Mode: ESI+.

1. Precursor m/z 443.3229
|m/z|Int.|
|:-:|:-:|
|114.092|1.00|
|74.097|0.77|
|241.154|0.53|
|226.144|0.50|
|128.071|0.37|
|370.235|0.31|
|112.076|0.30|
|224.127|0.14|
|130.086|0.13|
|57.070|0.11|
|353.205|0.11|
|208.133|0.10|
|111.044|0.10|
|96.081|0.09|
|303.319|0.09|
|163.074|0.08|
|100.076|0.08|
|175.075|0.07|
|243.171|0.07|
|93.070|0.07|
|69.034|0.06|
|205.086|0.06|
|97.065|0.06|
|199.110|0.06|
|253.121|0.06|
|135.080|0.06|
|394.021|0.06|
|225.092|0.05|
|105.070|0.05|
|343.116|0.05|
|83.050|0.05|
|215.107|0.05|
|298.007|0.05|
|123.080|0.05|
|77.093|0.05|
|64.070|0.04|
Ion C22H43N4O5+, likely [M+H]+ of C22H42N4O5; structure open. This scan alone may not settle the call. Retention time: 162 s.
Fragment ions: 57.070 C4H9+ | 69.034 C4H5O+ | 74.097 C4H12N+ | 83.050 C5H7O+ | 93.070 C7H9+ | 96.081 C6H10N+ | 97.065 C6H9O+ | 100.076 C5H10NO+ | 105.070 C8H9+ | 111.044 C6H7O2+ | 112.076 C6H10NO+ | 114.092 C6H12NO+ | 123.080 C8H11O+ | 128.071 C6H10NO2+ | 130.086 C6H12NO2+ | 175.075 C11H11O2+ | 205.086 C12H13O3+ | 208.133 C12H18NO2+ | 215.107 C14H15O2+ | 224.127 C10H16N4O2+• | 225.092 C15H13O2+ | 226.144 C12H20NO3+ | 243.171 C12H23N2O3+ | 370.235 C18H32N3O5+ (loss of C4H11N)
Chance of each structure for C22H42N4O5 [M+H]+: NCCCCCCNC(=O)CCCCC(=O)NCCCCCCNC(=O)CCC(=O)O (in silico), p=0.12 | other, p=0.88

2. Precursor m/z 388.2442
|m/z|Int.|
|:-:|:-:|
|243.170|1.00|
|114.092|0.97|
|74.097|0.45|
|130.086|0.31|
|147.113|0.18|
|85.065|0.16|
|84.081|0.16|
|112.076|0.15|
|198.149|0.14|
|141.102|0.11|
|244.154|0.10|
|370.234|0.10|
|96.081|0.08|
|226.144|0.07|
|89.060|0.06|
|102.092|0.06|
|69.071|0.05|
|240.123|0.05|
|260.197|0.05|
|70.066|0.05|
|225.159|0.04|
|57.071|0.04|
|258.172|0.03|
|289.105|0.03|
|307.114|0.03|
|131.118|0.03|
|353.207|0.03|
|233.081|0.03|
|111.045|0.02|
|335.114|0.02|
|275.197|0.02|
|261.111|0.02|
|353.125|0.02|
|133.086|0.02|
Ion C18H34N3O6+, likely [M+H]+ of C18H33N3O6; structure open. Likely class: Carboxylic acids and derivatives. Retention time: 162 s.
Fragment ions: 69.071 C5H9+ | 70.066 C4H8N+ | 74.097 C4H12N+ | 84.081 C5H10N+ | 85.065 C5H9O+ | 89.060 C4H9O2+ | 96.081 C6H10N+ | 102.092 C5H12NO+ | 112.076 C6H10NO+ | 114.092 C6H12NO+ | 130.086 C6H12NO2+ | 141.102 C7H13N2O+ | 147.113 C6H15N2O2+ | 198.149 C11H20NO2+ (loss of C7H14N2O4) | 226.144 C12H20NO3+ (loss of C6H14N2O3) | 240.123 C12H18NO4+ (loss of C6H16N2O2) | 243.170 C12H23N2O3+ (loss of C6H11NO3) | 260.197 C12H26N3O3+ (loss of C6H8O3) | 370.234 C18H32N3O5+ (loss of H2O)

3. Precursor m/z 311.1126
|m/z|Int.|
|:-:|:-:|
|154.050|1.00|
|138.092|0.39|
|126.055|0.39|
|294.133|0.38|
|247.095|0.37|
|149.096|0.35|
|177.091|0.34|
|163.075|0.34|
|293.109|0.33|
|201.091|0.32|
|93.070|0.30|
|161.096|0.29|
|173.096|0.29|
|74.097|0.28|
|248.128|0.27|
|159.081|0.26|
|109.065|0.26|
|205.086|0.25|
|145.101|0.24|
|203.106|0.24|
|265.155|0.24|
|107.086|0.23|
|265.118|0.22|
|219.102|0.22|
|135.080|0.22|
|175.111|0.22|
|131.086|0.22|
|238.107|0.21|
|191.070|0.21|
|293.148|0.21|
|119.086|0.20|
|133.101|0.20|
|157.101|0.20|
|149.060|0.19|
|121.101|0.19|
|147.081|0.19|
Ion C15H19O7+, likely [M+H]+ of C15H18O7; structure open. Retention time: 162 s.
Fragment ions: 93.070 C7H9+ | 107.086 C8H11+ | 109.065 C7H9O+ | 119.086 C9H11+ (loss of C6H8O7) | 121.101 C9H13+ (loss of C6H6O7) | 131.086 C10H11+ (loss of C5H8O7) | 133.101 C10H13+ (loss of C5H6O7) | 135.080 C9H11O+ (loss of C6H8O6) | 145.101 C11H13+ (loss of C4H6O7) | 147.081 C10H11O+ (loss of C5H8O6) | 149.060 C9H9O2+ (loss of C6H10O5) | 149.096 C10H13O+ (loss of C5H6O6) | 157.101 C12H13+ (loss of C3H6O7) | 159.081 C11H11O+ (loss of C4H8O6) | 161.096 C11H13O+ (loss of C4H6O6) | 163.075 C10H11O2+ (loss of C5H8O5) | 173.096 C12H13O+ (loss of C3H6O6) | 177.091 C11H13O2+ (loss of C4H6O5) | 191.070 C11H11O3+ (loss of C4H8O4) | 201.091 C13H13O2+ (loss of C2H6O5) | 203.106 C13H15O2+ (loss of C2H4O5) | 205.086 C12H13O3+ (loss of C3H6O4) | 219.102 C13H15O3+ (loss of C2H4O4)

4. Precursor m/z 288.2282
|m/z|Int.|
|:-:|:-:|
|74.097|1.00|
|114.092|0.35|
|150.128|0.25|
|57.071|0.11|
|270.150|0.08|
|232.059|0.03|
Low-mass fragments fit 114.092 C6H12NO+, 74.097 C4H12N+. Tentative formulas, best first: C14H30N3O3+ (score 0.31, explains 55%). Retention time: 163 s.

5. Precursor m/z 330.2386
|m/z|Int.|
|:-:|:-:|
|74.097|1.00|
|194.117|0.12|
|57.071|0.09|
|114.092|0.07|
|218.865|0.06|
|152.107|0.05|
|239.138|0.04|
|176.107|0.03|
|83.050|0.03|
Tentative composition C16H32N3O4+. This scan alone may not settle the call. Retention time: 163 s.
Fragment ions: 57.071 C4H9+ | 74.097 C4H12N+ | 114.092 C6H12NO+ | 152.107 C9H14NO+ (loss of C7H18N2O3)

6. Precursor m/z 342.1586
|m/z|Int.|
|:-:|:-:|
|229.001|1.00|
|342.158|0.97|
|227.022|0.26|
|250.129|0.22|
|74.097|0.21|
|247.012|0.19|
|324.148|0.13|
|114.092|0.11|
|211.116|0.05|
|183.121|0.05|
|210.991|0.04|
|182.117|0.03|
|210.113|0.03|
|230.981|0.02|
Low-mass fragments fit 114.092 C6H12NO+, 74.097 C4H12N+. Retention time: 163 s.

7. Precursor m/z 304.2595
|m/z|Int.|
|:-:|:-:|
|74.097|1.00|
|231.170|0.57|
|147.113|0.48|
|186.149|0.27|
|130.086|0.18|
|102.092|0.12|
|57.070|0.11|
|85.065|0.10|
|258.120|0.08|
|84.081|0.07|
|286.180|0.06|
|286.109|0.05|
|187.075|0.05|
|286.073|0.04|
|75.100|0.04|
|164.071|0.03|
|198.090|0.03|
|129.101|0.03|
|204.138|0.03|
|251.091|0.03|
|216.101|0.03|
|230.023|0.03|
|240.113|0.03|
Tentative formulas, best first: C15H34N3O3+ (score 0.51, explains 70%). The first would be C15H33N3O3 as [M+H]+. If C15H34N3O3+: peaks explained: 231.170 C11H23N2O3+, 186.149 C10H20NO2+, 147.113 C6H15N2O2+, 130.086 C6H12NO2+, 102.092 C5H12NO+, 85.065 C5H9O+, 84.081 C5H10N+, 74.097 C4H12N+, 57.070 C4H9+. Retention time: 164 s.

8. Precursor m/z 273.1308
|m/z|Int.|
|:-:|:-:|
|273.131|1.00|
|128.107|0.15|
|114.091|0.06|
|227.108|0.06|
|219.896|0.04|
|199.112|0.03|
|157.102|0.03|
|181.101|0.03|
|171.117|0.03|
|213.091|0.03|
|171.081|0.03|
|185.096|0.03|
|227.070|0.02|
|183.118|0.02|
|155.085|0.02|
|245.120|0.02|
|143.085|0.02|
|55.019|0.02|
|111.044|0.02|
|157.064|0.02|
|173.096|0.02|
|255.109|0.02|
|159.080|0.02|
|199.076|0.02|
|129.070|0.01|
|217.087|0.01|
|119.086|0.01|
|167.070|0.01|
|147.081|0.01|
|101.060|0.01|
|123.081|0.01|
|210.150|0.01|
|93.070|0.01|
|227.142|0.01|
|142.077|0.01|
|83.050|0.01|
Low-mass fragments fit 173.096 C12H13O+, 171.117 C13H15+, 157.102 C12H13+, 147.081 C10H11O+, 129.070 C10H9+, 128.107 C7H14NO+, 123.081 C8H11O+, 119.086 C9H11+, 114.091 C6H12NO+, 101.060 C5H9O2+, 93.070 C7H9+, 83.050 C5H7O+. Retention time: 164 s.

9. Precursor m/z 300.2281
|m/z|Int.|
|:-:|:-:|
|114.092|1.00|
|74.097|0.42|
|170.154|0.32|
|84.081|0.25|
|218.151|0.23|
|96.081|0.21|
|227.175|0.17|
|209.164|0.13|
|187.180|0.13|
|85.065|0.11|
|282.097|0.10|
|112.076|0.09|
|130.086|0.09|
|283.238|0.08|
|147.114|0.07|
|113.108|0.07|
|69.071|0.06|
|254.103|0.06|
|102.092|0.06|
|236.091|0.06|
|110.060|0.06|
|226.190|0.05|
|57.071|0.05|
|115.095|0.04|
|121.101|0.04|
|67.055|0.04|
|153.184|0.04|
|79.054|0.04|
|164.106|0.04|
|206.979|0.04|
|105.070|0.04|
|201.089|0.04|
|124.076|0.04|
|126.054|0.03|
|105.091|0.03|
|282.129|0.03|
Tentative composition C15H30N3O3+. Retention time: 164 s.
Fragment ions: 57.071 C4H9+ | 67.055 C5H7+ | 69.071 C5H9+ | 74.097 C4H12N+ | 84.081 C5H10N+ | 85.065 C5H9O+ | 96.081 C6H10N+ | 102.092 C5H12NO+ (loss of C10H18N2O2) | 110.060 C6H8NO+ (loss of C9H22N2O2) | 112.076 C6H10NO+ (loss of C9H20N2O2) | 113.108 C6H13N2+ (loss of C9H17NO3) | 114.092 C6H12NO+ (loss of C9H18N2O2) | 121.101 C9H13+ (loss of C6H17N3O3) | 130.086 C6H12NO2+ (loss of C9H18N2O) | 147.114 C6H15N2O2+ (loss of C9H15NO) | 170.154 C10H20NO+ (loss of C5H10N2O2) | 187.180 C10H23N2O+ (loss of C5H7NO2) | 209.164 C12H21N2O+ (loss of C3H9NO2) | 218.151 C9H20N3O3+ (loss of C6H10)

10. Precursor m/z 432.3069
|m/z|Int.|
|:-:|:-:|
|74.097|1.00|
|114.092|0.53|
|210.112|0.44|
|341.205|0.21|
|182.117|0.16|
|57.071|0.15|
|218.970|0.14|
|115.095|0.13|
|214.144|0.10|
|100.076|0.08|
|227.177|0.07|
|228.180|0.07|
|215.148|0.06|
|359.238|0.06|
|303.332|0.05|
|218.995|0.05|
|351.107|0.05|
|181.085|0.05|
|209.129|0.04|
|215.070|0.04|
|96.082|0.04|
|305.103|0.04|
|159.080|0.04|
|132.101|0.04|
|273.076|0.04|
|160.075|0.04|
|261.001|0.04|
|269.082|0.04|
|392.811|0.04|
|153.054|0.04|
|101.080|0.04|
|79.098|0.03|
Low-mass fragments fit 114.092 C6H12NO+, 100.076 C5H10NO+, 74.097 C4H12N+. Retention time: 164 s.

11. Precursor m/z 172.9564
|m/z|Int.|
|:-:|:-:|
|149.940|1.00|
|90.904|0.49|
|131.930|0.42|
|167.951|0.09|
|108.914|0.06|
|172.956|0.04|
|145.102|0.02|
Likely inorganic or metal-containing ion. Retention time: 165 s.

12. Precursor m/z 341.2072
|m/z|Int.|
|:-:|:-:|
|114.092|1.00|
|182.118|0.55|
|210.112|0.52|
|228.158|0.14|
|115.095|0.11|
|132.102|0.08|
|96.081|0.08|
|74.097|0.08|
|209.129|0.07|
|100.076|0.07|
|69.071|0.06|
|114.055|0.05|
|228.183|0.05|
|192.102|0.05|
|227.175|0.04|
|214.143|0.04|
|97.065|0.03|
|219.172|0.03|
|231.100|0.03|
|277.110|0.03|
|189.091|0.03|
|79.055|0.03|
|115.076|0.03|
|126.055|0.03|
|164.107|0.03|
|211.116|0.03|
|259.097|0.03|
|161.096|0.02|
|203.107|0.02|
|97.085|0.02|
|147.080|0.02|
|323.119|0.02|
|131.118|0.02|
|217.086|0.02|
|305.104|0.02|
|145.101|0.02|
Ion C17H29N2O5+, likely [M+H]+ of C17H28N2O5; structure open. Retention time: 166 s.
Fragment ions: 69.071 C5H9+ | 74.097 C4H12N+ | 96.081 C6H10N+ | 100.076 C5H10NO+ | 114.055 C5H8NO2+ | 114.092 C6H12NO+ | 132.102 C6H14NO2+ | 182.118 C10H16NO2+ (loss of C7H13NO3) | 192.102 C11H14NO2+ (loss of C6H15NO3) | 209.129 C11H17N2O2+ (loss of C6H12O3) | 210.112 C11H16NO3+ (loss of C6H13NO2)

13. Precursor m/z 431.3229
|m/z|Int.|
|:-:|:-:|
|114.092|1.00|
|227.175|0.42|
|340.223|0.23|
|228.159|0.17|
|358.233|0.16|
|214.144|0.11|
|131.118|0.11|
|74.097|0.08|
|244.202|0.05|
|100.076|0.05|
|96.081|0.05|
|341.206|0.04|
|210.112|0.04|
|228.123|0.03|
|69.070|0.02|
Low-mass fragments fit 131.118 C6H15N2O+, 114.092 C6H12NO+, 74.097 C4H12N+. Retention time: 167 s.

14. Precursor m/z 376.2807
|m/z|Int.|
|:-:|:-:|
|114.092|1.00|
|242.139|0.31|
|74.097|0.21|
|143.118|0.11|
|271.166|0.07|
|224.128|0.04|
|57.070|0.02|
Tentative composition C18H38N3O5+. Another ion of the same compound would help confirm this. Retention time: 167 s.
Fragment ions: 74.097 C4H12N+ | 114.092 C6H12NO+ | 143.118 C7H15N2O+

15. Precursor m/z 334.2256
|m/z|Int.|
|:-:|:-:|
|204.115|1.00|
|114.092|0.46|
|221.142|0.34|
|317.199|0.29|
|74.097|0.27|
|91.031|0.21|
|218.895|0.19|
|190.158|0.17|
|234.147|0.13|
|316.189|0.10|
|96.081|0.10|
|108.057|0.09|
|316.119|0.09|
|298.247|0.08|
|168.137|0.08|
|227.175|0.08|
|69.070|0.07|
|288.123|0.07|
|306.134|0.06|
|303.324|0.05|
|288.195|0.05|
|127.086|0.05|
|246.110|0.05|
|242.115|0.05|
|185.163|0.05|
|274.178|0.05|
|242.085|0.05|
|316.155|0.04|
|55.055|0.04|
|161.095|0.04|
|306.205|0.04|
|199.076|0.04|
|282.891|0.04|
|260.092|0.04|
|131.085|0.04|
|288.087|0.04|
Low-mass fragments fit 114.092 C6H12NO+, 96.081 C6H10N+, 74.097 C4H12N+, 69.070 C5H9+. Tentative formulas, best first: C16H33ClN3O2+ (score 0.11, explains 51%). Retention time: 169 s.

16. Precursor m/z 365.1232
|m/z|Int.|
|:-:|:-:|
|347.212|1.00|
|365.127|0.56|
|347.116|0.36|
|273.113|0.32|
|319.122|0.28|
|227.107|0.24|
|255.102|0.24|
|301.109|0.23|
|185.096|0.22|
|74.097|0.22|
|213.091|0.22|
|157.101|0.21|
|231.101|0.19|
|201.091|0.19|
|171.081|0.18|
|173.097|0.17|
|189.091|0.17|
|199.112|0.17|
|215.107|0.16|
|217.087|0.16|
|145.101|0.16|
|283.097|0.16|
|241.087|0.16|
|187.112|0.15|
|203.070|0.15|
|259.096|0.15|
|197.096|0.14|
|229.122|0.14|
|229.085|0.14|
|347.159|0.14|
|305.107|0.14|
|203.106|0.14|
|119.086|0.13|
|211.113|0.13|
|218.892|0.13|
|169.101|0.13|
Ion C18H21O8+, likely [M+H]+ of C18H20O8; structure open. Retention time: 169 s.
Fragment ions: 119.086 C9H11+ | 145.101 C11H13+ | 157.101 C12H13+ | 169.101 C13H13+ (loss of C5H8O8) | 171.081 C12H11O+ (loss of C6H10O7) | 173.097 C12H13O+ (loss of C6H8O7) | 185.096 C13H13O+ (loss of C5H8O7) | 187.112 C13H15O+ (loss of C5H6O7) | 189.091 C12H13O2+ (loss of C6H8O6) | 197.096 C14H13O+ (loss of C4H8O7) | 199.112 C14H15O+ (loss of C4H6O7) | 201.091 C13H13O2+ (loss of C5H8O6) | 203.070 C12H11O3+ (loss of C6H10O5) | 211.113 C15H15O+ (loss of C3H6O7) | 213.091 C14H13O2+ (loss of C4H8O6) | 215.107 C14H15O2+ (loss of C4H6O6) | 217.087 C13H13O3+ (loss of C5H8O5) | 227.107 C15H15O2+ (loss of C3H6O6) | 231.101 C14H15O3+ (loss of C4H6O5) | 241.087 C15H13O3+ (loss of C3H8O5) | 255.102 C16H15O3+ (loss of C2H6O5) | 259.096 C15H15O4+ (loss of C3H6O4) | 273.113 C16H17O4+ (loss of C2H4O4) | 283.097 C17H15O4+ (loss of CH6O4) | 365.127 precursor

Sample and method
Source given for the study: environmental samples
MS platform: Q Exactive
Material: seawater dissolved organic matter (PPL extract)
Setting: shipboard incubation experiment
Method: LC-MS/MS positive mode, Q Exactive
Project: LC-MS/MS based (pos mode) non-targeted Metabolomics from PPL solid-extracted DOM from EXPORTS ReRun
